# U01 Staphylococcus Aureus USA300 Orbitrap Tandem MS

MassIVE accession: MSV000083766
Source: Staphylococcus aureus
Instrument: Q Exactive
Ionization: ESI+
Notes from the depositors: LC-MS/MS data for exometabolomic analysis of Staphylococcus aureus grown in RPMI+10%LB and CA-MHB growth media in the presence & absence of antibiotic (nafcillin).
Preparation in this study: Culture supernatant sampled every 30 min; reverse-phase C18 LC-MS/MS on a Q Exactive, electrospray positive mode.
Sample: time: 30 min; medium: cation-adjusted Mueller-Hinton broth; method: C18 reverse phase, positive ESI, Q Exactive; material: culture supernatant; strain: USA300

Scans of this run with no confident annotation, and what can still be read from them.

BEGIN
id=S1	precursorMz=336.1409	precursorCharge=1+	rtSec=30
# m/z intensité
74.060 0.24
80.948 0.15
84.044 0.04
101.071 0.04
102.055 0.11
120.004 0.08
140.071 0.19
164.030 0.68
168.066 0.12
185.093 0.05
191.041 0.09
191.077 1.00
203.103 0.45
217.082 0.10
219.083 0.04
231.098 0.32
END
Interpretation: The ion is C12H22N3O8+. (p = 1.00)

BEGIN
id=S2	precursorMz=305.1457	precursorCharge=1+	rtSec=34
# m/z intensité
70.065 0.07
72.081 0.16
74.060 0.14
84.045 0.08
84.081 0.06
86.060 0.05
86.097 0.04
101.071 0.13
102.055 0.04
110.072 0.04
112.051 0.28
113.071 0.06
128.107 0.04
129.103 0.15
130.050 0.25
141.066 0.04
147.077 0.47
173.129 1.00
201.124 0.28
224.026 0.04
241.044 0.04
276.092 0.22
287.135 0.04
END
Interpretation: Tentative composition C11H21N4O6+. (p = 0.83).
Candidates for C11H20N4O6 [M+H]+, with the chance of each: Thr-Gly-Gln, CC(O)C(N)C(=O)NCC(=O)NC(CCC(N)=O)C(=O)O (0.07) | Gly-Thr-Gln, CC(O)C(NC(=O)CN)C(=O)NC(CCC(N)=O)C(=O)O (0.06) | Ser-Ala-Gln, CC(NC(=O)C(N)CO)C(=O)NC(CCC(N)=O)C(=O)O (0.04) | other (0.83)

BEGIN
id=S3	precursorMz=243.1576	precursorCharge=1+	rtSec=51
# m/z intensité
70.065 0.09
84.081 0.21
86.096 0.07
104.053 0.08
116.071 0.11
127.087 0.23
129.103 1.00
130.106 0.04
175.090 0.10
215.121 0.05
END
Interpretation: By mass alone: 86.096 C5H12N+, 84.081 C5H10N+, 70.065 C4H8N+. Commonly read as 84.081 (lysine or pipecolate immonium), though other structures fit.

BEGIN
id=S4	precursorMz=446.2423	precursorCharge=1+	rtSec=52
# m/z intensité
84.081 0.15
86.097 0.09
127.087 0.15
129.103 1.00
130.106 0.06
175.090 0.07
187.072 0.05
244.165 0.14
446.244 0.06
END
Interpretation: Tentative composition C19H36N5O5S+. (p = 0.51)

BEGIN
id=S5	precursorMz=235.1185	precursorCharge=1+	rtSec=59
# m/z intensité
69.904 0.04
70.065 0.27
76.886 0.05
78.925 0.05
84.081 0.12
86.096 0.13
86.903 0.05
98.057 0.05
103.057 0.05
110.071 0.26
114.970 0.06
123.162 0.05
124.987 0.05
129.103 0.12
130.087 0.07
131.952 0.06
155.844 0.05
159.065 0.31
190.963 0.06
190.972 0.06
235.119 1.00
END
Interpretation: By mass alone: 110.071 C5H8N3+, 86.096 C5H12N+, 70.065 C4H8N+. Commonly read as 110.071 (histidine immonium), 86.096 (leucine or isoleucine immonium), 70.065 (proline immonium), though other structures fit.

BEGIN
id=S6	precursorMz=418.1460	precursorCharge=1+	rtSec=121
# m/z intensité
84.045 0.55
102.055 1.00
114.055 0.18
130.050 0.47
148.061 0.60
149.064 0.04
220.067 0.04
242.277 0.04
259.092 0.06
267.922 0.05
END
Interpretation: C16H24N3O10+; most likely C16H23N3O10 as [M+H]+. No structure assigned. (p = 0.79)

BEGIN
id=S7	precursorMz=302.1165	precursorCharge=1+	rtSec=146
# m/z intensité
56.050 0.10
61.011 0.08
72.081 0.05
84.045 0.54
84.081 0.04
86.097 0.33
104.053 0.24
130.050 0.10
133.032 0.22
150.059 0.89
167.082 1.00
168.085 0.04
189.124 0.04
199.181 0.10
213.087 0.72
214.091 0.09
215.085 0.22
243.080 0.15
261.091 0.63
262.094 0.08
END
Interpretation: Tentative composition C12H20N3O4S+. Another ion of the same compound would help confirm this. (p = 0.67)

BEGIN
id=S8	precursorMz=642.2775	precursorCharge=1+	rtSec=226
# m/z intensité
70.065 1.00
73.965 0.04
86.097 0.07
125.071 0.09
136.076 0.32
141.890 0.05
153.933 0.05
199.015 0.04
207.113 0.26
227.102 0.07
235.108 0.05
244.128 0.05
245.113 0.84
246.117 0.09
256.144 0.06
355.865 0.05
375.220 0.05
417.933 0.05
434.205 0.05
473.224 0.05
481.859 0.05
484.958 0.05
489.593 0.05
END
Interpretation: By mass alone: 136.076 C8H10NO+, 125.071 C6H9N2O+, 70.065 C4H8N+. Commonly read as 136.076 (tyrosine immonium), 70.065 (proline immonium), though other structures fit.
